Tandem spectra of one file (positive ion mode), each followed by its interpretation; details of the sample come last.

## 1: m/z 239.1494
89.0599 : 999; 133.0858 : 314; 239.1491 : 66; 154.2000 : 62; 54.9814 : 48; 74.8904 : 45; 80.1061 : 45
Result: [M+H]+ of C10H22O6, probably pentaethylene glycol, OCCOCCOCCOCCOCCO. Elutes at 52 s.
Peak assignments: 89.0599 = C4H9O2+ from *CCOCCO | 133.0858 = C6H13O3+ from *CCOCCOCCO | 239.1491 = C10H23O6+ precursor
Structure candidates for C10H22O6 [M+H]+, most likely first: pentaethylene glycol, OCCOCCOCCOCCOCCO 72% | something else 28%

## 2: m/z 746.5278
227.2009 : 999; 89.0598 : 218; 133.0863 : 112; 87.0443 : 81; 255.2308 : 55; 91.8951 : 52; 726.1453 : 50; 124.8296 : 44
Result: [M+NH4]+ of C36H72O14; a weak lead is CCCCCCCCCCCC(=O)OCCOCCOCCOCCOCCOCCOCCOCCOCCOCCOCCOCCO or something close to it. Class: Fatty Acyls. Elutes at 327 s.
Peak assignments: 87.0443 = C4H7O2+ | 89.0598 = C4H9O2+ | 133.0863 = C6H13O3+ | 227.2009 = C14H27O2+
Structure candidates for C36H72O14 [M+NH4]+, most likely first: CCCCCCCCCCCC(=O)OCCOCCOCCOCCOCCOCCOCCOCCOCCOCCOCCOCCO 68% | something else 32%

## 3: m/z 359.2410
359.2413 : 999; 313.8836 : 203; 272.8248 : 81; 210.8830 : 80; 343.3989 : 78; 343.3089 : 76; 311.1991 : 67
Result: The ion is C17H36NaO6+. This ion alone may not settle the call. Elutes at 284 s.

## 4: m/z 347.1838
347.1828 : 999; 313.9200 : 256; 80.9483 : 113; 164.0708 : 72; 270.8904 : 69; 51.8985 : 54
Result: Best ion formula, uncertain: C18H28NaO5+. This ion alone may not settle the call. Elutes at 297 s.

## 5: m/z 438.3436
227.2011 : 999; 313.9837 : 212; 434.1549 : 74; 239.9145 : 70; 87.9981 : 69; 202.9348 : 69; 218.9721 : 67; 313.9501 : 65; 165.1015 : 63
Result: Tentative formulas, best first: C22H48NO7+ (30% of fragment height). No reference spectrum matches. Elutes at 331 s.

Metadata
MS platform: Q Exactive
Study design: Untargeted LC-MS/MS profiling of plasma from patients with osteoarthritis. The runs are individual patient samples together with pooled QC and blanks, with no comparison groups.
Sample metadata: run type: blank
Data set: 05122022 Osteoarthritis plasma
Repository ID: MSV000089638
